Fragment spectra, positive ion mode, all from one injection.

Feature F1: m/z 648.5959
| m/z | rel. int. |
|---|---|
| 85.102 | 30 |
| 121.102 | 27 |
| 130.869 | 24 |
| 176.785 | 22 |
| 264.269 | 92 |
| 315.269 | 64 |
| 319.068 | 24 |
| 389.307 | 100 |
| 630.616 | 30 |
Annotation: Ion formula probably C41H78NO4+. Another ion of the same compound would help confirm this. Eluted at 790 s. Energy setting: 25.

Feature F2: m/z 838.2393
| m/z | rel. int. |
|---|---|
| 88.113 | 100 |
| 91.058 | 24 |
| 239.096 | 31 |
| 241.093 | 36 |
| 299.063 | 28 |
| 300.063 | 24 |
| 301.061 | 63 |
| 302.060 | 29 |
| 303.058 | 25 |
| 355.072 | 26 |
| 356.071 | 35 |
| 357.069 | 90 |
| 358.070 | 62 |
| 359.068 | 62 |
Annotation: Low-mass fragments fit 88.113 C5H14N+. Eluted at 790 s. Energy setting: 25.

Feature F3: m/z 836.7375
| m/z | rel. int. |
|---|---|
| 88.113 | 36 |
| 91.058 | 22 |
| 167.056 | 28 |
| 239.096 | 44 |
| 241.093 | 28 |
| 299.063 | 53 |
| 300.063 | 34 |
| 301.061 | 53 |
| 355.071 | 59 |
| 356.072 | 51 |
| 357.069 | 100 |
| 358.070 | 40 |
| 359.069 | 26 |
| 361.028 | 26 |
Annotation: Ion formula probably C51H98NO7+. This spectrum alone may not be enough to confirm it. The spectrum may be mixed. Eluted at 791 s. Energy setting: 25.

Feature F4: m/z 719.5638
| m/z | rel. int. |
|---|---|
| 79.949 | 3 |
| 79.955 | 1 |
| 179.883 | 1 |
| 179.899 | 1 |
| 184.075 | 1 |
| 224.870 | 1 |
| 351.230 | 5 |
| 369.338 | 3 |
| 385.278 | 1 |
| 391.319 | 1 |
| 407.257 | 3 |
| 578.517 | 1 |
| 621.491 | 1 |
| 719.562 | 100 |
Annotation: Ion formula probably C45H76NaO5+. Another ion of the same compound would help confirm this. Eluted at 791 s. Energy setting: 25.

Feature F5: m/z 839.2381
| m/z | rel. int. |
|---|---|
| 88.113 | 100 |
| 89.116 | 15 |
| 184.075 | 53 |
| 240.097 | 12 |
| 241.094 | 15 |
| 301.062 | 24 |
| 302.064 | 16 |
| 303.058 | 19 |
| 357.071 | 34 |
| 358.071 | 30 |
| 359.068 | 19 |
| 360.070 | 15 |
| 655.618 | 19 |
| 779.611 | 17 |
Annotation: Low-mass fragments fit 88.113 C5H14N+. Eluted at 791 s. Energy setting: 25.

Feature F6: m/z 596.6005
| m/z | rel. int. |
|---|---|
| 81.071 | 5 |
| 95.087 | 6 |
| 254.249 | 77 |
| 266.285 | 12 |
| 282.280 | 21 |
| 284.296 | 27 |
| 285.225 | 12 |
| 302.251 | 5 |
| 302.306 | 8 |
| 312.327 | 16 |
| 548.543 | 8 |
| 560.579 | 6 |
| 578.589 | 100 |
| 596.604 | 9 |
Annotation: Probably Cer 38:0;O2, C38H77NO3, as [M+H]+. Eluted at 792 s. Energy setting: 25.

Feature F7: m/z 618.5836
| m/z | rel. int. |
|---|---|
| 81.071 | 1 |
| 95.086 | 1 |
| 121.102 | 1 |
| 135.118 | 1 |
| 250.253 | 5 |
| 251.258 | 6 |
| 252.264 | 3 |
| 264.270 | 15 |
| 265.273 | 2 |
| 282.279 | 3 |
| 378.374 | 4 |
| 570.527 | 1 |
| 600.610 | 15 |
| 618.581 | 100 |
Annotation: The ion is C38H77NNaO3+. Another ion of the same compound would help confirm this. Eluted at 793 s. Energy setting: 25.

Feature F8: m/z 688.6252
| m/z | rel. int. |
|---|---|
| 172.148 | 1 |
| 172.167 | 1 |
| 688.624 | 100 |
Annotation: Tentatively the lipid Cer 42:1;O3 (C42H83NO4, [M+Na]+). Another ion of the same compound would help confirm this. Eluted at 794 s. Energy setting: 25.

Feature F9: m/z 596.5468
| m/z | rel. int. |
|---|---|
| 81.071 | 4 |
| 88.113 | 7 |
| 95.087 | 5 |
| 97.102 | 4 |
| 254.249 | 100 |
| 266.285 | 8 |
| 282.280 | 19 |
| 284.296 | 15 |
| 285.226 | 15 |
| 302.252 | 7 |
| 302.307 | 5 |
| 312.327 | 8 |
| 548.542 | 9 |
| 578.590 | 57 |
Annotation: Low-mass fragments fit 95.087 C7H11+, 88.113 C5H14N+. Eluted at 794 s. Energy setting: 25.

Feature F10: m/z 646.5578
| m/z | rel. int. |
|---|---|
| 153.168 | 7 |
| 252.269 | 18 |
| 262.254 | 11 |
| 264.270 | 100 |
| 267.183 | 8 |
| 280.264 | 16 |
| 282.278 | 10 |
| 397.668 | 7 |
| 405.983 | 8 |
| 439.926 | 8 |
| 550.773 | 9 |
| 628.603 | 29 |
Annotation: Ion formula probably C39H77KNO3+. Another ion of the same compound would help confirm this. Eluted at 802 s. Energy setting: 25.

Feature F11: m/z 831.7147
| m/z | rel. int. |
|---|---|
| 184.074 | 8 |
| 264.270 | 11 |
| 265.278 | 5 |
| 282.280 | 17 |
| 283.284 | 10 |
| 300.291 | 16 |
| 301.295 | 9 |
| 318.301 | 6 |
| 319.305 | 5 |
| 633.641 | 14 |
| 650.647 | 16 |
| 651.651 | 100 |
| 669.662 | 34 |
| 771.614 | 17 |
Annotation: Lipid HexCer 42:0;O3 (C48H95NO9, [M+H]+); chains and positions are not fixed. What was isolated is the M+1 isotope of that ion. Eluted at 805 s. Energy setting: 25.

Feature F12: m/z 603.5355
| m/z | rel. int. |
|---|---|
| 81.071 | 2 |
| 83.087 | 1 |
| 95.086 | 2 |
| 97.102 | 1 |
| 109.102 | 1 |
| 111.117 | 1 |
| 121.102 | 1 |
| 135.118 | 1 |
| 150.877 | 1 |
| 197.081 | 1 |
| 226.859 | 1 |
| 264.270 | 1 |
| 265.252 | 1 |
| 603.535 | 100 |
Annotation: Low-mass fragments fit 135.118 C10H15+, 111.117 C8H15+, 109.102 C8H13+, 97.102 C7H13+, 95.086 C7H11+, 83.087 C6H11+, 81.071 C6H9+. Candidate ion formulas, none certain: C37H72NaO4+ (score 0.23, explains 73%). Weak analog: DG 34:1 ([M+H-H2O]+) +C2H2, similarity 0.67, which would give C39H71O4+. Eluted at 806 s. Energy setting: 25.

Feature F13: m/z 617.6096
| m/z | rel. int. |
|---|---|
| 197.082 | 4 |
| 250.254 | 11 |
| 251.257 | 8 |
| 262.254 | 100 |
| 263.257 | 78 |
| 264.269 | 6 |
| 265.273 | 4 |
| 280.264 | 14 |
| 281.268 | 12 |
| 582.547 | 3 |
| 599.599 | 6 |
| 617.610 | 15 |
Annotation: The ion is C41H78NO2+. What was isolated is the M+1 isotope of that ion. Eluted at 809 s. Energy setting: 25.

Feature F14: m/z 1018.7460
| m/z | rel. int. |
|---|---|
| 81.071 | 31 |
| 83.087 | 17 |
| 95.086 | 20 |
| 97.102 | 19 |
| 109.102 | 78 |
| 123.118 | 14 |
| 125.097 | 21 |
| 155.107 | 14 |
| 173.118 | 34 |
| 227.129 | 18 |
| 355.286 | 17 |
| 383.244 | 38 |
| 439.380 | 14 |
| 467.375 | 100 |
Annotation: Low-mass fragments fit 125.097 C8H13O+, 123.118 C9H15+, 109.102 C8H13+, 97.102 C7H13+, 95.086 C7H11+, 83.087 C6H11+, 81.071 C6H9+. Eluted at 810 s. Energy setting: 25.

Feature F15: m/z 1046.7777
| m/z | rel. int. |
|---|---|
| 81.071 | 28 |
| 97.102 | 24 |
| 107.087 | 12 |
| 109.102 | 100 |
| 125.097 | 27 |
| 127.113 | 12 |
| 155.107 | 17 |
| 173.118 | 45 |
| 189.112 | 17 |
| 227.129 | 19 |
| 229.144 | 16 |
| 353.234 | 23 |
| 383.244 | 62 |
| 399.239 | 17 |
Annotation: Low-mass fragments fit 127.113 C8H15O+, 125.097 C8H13O+, 109.102 C8H13+, 107.087 C8H11+, 97.102 C7H13+, 81.071 C6H9+. Eluted at 810 s. Energy setting: 25.

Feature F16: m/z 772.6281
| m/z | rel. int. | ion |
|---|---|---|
| 81.071 | 21 | C6H9+ |
| 95.086 | 21 | C7H11+ |
| 107.086 | 13 | C8H11+ |
| 109.102 | 17 | C8H13+ |
| 121.102 | 11 |  |
| 123.117 | 10 | C9H15+ |
| 135.117 | 12 | C10H15+ |
| 149.133 | 15 | C11H17+ |
| 184.074 | 14 | C9H12O4+• |
| 197.082 | 100 | C10H13O4+ |
| 219.104 | 9 | C13H15O3+ |
| 225.045 | 8 |  |
| 239.096 | 19 | C15H13NO2+• |
| 299.061 | 12 |  |
Annotation: Ion formula probably C51H82NO4+. Eluted at 811 s. Energy setting: 25.
Chance of each structure for C51H78O4 [M+NH4]+: C=CCC(C)=CCCC(C)=CCCC(C)=CCCC(C)=CCCC(C)=CCCC(C)=CCCC(C)=CCCC(C)=CCc1c(C)c(O)c(OC)c(OC)c1O (in silico): 0.17; other: 0.83

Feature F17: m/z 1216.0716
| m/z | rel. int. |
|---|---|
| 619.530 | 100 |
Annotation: The ion is C74H144NaO10+. Another ion of the same compound would help confirm this. Much of the strong signal is not assigned to this ion. Eluted at 811 s. Energy setting: 25.

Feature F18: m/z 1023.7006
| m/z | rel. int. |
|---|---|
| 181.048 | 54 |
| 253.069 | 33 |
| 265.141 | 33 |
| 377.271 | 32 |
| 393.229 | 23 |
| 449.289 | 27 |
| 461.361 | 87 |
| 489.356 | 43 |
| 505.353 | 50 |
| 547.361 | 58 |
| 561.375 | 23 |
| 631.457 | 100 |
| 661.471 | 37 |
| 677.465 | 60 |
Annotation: No confident match or formula. Eluted at 811 s. Energy setting: 25.

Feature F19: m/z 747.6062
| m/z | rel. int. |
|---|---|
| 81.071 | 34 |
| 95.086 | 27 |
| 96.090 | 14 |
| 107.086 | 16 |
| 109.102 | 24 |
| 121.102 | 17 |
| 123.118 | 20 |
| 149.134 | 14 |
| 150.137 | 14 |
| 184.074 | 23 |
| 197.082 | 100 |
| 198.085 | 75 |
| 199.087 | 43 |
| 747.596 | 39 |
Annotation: Low-mass fragments fit 149.134 C11H17+, 123.118 C9H15+, 109.102 C8H13+, 107.086 C8H11+, 95.086 C7H11+, 81.071 C6H9+. Eluted at 811 s. Energy setting: 25.

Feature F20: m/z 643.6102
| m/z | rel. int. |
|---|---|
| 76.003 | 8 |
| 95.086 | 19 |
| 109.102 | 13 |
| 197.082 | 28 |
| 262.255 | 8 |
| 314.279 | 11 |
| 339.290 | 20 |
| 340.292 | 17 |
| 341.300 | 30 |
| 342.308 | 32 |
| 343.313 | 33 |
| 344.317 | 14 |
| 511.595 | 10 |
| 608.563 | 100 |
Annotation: Low-mass fragments fit 109.102 C8H13+, 95.086 C7H11+. Eluted at 812 s. Energy setting: 25.

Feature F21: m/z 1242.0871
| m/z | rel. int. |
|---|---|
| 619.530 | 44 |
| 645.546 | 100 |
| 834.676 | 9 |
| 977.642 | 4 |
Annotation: Ion formula probably C78H145O10+. Another ion of the same compound would help confirm this. Much of the strong signal is not assigned to this ion. Eluted at 812 s. Energy setting: 25.

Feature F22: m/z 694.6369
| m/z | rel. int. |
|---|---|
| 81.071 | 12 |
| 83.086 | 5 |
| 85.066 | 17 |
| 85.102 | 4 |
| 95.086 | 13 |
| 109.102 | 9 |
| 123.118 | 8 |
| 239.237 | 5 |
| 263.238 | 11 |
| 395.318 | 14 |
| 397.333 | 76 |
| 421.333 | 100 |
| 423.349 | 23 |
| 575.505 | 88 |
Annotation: Ion formula probably C43H84NO5+. Much of the strong signal is not assigned to this ion. Eluted at 813 s. Energy setting: 25.

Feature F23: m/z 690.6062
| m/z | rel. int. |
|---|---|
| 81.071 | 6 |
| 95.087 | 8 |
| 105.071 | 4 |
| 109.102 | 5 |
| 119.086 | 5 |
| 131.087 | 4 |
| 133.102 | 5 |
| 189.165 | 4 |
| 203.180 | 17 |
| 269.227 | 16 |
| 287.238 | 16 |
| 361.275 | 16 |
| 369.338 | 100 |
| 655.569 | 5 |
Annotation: The ion is C43H80NO5+. Eluted at 813 s. Energy setting: 25.

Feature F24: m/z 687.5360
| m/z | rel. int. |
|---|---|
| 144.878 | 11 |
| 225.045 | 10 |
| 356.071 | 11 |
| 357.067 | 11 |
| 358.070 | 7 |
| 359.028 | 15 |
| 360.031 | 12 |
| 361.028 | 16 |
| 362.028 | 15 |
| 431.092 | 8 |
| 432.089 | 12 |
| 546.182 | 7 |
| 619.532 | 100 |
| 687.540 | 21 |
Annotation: The ion is C41H76KO5+. Another ion of the same compound would help confirm this. Eluted at 814 s. Energy setting: 25.

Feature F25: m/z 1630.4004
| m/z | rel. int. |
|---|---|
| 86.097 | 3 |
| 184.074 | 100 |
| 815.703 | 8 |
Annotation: Probably SM 42:1;O2, C47H95N2O6P, as [2M+H]+. Another ion of the same compound would help confirm this. Eluted at 815 s. Energy setting: 25.

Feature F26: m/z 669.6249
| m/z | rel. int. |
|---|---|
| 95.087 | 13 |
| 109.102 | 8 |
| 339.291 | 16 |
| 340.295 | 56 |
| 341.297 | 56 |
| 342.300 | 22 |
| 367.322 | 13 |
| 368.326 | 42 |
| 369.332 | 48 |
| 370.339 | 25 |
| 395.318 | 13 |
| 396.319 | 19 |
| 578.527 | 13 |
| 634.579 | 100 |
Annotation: Low-mass fragments fit 109.102 C8H13+, 95.087 C7H11+. Eluted at 815 s. Energy setting: 25.

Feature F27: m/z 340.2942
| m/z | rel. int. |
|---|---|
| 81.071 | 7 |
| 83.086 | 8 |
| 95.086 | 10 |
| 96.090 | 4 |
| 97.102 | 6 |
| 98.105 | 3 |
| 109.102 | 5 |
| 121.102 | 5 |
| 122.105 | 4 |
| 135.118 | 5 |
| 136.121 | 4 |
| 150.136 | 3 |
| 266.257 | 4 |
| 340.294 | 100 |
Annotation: Lipid MG 18:1 (C21H40O4, [M+H-H2O]+); chains and positions are not fixed. What was isolated is the M+1 isotope of that ion. Eluted at 816 s. Energy setting: 25.

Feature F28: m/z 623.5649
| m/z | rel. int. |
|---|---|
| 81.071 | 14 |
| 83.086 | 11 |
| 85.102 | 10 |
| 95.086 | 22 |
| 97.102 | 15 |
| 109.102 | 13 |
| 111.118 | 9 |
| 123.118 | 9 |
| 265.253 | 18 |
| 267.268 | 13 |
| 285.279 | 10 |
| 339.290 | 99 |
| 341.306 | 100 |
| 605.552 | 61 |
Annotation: The ion is C39H75O5+. Eluted at 816 s. Energy setting: 25.

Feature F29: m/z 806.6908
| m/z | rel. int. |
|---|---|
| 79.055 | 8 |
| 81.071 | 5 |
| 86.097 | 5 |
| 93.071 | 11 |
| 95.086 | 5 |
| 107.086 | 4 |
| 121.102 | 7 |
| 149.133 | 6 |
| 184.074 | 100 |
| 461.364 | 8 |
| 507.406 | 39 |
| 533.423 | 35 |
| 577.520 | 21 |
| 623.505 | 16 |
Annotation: Low-mass fragments fit 149.133 C11H17+, 93.071 C7H9+, 79.055 C6H7+. Eluted at 818 s. Energy setting: 25.

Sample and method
Instrument: Thermo Q Exactive Plus Orbitrap
Sample: run type: pooled QC; method: positive mode, reversed phase C18; chromatography: Reversed phase; ACQUITY UPLC CSH C18 (100 x 2.1mm,1.7um); material: Liver
Dataset: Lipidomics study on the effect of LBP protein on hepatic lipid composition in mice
